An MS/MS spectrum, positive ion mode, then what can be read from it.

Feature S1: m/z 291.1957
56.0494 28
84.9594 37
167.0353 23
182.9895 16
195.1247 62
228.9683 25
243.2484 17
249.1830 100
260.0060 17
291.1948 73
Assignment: The ion is C16H28NaO3+. Another ion of the same compound would help confirm this. Much of the strong signal is not assigned to this ion. Retention time: 15.6 min.

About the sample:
Mass spectrometer: 6545 Q-TOF LC/MS
Sample: run type: blank
Data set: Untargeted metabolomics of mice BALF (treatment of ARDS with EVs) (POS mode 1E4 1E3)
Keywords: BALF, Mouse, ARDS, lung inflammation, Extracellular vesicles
